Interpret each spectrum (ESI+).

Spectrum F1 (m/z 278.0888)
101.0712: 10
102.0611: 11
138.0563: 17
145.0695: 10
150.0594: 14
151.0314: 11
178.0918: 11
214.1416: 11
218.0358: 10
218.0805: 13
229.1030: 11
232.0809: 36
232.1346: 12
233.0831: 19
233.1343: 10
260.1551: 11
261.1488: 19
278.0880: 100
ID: Small ions: 101.0712 C4H9N2O+. No formula scored well. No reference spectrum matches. RT = 39 s

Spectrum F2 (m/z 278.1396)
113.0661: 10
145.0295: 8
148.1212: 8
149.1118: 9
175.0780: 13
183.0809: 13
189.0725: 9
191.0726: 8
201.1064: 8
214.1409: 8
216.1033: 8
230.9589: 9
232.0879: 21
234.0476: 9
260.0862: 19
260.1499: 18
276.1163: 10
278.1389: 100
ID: Best ion formula, uncertain: C15H20NO4+. This scan alone may not settle the call. RT = 43 s

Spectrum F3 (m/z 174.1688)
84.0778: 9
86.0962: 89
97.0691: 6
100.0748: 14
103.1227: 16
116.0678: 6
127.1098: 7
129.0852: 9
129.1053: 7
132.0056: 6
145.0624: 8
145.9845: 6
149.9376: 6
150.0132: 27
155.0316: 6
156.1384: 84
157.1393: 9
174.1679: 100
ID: No formula scored well. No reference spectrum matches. RT = 44 s

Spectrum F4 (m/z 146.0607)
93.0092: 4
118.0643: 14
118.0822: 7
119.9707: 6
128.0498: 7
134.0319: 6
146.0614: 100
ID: Composition C9H8NO+; not identified further. This scan alone may not settle the call. RT = 57 s

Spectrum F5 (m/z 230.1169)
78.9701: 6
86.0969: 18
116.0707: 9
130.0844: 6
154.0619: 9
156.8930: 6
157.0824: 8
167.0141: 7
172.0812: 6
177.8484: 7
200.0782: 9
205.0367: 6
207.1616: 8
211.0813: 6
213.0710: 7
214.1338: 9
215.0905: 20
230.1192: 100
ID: Composition C14H16NO2+; not identified further. This scan alone may not settle the call. RT = 73 s

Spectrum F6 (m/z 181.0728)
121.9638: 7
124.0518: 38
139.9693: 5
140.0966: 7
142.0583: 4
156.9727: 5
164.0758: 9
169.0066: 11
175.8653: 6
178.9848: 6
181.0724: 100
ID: Best ion formula, uncertain: C7H9N4O2+. RT = 95 s

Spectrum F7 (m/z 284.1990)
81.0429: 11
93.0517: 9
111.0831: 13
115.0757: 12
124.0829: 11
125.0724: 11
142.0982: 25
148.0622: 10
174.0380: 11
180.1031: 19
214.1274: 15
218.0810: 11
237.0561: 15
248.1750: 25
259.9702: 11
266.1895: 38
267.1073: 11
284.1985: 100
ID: Precursor loses H2O to 266.1895. Small ions: 115.0757 C6H11O2+. No formula scored well. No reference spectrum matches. RT = 99 s

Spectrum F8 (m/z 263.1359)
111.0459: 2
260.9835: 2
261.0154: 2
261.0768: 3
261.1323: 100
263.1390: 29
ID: Best ion formula, uncertain: C12H20N2NaO3+. Another ion of the same compound would help confirm this. RT = 109 s

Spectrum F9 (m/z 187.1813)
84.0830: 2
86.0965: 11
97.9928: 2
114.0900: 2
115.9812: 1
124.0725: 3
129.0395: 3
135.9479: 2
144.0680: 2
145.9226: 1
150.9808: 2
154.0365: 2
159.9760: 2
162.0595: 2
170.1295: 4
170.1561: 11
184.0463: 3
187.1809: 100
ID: Best ion formula, uncertain: C10H23N2O+. RT = 112 s

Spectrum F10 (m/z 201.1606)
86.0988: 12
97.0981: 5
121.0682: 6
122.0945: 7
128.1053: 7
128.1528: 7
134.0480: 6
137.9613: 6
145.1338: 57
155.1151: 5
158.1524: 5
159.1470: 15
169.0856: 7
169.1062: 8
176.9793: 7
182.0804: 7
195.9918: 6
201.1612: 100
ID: Best ion formula, uncertain: C10H21N2O2+. RT = 118 s

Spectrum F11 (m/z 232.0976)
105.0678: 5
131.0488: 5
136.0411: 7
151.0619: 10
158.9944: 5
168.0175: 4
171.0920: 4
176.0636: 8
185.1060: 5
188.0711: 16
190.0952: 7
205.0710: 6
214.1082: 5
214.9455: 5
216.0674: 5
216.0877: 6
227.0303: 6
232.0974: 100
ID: Small ions: 171.0920 C11H11N2+. No formula scored well. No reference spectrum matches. RT = 119 s

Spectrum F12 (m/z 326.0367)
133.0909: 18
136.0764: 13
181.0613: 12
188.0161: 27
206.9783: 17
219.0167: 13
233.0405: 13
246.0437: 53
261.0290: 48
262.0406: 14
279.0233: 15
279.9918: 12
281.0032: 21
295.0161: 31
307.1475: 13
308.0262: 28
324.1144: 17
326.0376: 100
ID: Best ion formula, uncertain: C11H12N5O3S2+. This scan alone may not settle the call. RT = 120 s

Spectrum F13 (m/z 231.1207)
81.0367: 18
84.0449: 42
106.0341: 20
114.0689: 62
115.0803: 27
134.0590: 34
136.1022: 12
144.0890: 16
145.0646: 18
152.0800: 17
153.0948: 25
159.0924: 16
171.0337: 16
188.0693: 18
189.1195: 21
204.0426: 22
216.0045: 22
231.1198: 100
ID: Small ions: 84.0449 C4H6NO+. No formula scored well. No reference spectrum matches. RT = 121 s

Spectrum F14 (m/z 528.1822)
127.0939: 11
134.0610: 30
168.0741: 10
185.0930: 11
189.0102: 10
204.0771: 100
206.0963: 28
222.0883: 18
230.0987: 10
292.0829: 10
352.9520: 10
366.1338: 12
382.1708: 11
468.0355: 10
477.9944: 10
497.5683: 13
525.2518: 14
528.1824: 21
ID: Precursor loses C12H20O10 to 204.0771. No formula scored well. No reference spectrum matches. RT = 122 s

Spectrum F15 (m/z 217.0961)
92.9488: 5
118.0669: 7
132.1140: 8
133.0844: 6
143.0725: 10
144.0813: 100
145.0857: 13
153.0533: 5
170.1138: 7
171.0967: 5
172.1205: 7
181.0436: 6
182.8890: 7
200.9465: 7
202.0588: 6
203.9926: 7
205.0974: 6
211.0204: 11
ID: Small ions: 144.0813 C10H10N+. No formula scored well. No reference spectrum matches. RT = 123 s

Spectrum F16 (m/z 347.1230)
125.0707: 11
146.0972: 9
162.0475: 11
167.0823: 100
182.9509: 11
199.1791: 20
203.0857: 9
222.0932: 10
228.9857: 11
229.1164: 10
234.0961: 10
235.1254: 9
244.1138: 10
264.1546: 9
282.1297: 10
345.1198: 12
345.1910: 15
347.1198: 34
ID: Small ions: 167.0823 C8H11N2O2+, 146.0972 C10H12N+. No formula scored well. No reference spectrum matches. RT = 124 s

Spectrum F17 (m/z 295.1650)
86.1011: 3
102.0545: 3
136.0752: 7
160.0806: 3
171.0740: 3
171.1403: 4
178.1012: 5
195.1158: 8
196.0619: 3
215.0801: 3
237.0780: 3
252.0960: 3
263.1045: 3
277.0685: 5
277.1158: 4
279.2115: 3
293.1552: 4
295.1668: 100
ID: Composition C15H23N2O4+; not identified further. This scan alone may not settle the call. RT = 135 s

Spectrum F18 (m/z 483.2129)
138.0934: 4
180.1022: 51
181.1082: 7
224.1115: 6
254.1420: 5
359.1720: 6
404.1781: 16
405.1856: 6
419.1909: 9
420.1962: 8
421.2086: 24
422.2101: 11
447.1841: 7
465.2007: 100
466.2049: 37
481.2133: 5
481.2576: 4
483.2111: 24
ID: Composition C26H31N2O7+; not identified further. This scan alone may not settle the call. RT = 154 s

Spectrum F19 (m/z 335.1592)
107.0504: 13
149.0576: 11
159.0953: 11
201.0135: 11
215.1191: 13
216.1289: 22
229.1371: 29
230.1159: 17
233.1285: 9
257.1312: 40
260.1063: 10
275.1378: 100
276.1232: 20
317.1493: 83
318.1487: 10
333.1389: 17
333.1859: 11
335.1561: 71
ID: Precursor loses H2O to 317.1493, C2H4O2 to 275.1378. No formula scored well. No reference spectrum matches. RT = 154 s

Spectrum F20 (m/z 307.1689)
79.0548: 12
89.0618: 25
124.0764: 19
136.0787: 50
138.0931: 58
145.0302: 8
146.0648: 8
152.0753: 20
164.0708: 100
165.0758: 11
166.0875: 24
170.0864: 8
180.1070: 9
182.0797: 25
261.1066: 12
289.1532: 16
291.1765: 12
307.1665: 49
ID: Small ions: 79.0548 C6H7+. No formula scored well. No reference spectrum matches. RT = 179 s

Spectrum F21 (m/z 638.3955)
87.0449: 16 C4H7O2+
89.0600: 69 C4H9O2+
90.0640: 6
131.0710: 13 C6H11O3+
133.0867: 76
134.0904: 7
175.0964: 12 C8H15O4+
177.1118: 47 C8H17O4+
221.1380: 9 C10H21O5+
309.1935: 11 C17H27NO4+•
353.2180: 9
371.2312: 6
397.2455: 7
583.2957: 6
619.3195: 6
635.3846: 100
636.3855: 42
638.3960: 36 precursor
ID: Ion C27H60NO15+, likely [M+NH4]+ of C27H56O15; structure open. Estimated probability 0.89. RT = 180 s.
Structure candidates for C27H56O15 [M+NH4]+, most likely first: OCCOCCOCCOCCOCCOCCOCCOCCOCCOCCOCCOCCOCCOCO (in silico) 0.06; OCCOCCOCCOCCOCCOCCOCCOCCOCCOCCOCCOCCOCC(O)CO (in silico) 0.05; none of these 0.89

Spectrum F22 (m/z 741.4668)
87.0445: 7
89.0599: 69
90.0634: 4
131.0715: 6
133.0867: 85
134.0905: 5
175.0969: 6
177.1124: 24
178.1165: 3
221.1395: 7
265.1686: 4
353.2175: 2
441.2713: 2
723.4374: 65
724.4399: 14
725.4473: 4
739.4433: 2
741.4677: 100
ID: Small ions: 89.0599 C4H9O2+, 87.0445 C4H7O2+. Ranked ion formulas (unconfirmed): C42H65N2O9+, score 0.16. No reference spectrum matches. RT = 189 s

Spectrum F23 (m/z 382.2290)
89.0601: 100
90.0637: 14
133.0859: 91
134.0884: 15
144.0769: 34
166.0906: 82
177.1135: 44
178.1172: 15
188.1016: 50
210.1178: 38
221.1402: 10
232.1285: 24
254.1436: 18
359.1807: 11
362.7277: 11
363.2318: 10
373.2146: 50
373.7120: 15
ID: Small ions: 144.0769 C5H10N3O2+, 89.0601 C4H9O2+. No formula scored well. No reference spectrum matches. RT = 190 s

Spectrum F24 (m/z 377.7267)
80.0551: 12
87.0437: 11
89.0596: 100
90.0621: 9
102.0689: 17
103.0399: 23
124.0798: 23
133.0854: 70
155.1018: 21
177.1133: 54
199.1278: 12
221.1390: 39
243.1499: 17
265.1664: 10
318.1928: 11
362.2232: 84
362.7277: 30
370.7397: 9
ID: Small ions: 89.0596 C4H9O2+, 87.0437 C4H7O2+. No formula scored well. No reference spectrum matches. RT = 191 s

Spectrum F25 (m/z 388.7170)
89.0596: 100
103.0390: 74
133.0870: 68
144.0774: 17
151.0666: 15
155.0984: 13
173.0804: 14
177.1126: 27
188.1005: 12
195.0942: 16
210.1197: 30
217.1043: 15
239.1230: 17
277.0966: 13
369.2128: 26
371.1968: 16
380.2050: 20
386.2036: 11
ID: Small ions: 103.0390 C4H7O3+, 89.0596 C4H9O2+. No formula scored well. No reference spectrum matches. RT = 191 s

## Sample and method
Source: Homo sapiens
Acquired on: maXis
Study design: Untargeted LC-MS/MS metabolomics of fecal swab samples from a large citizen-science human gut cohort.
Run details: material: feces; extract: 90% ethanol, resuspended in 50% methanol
Dataset: AmericanGut3K dataset
Repository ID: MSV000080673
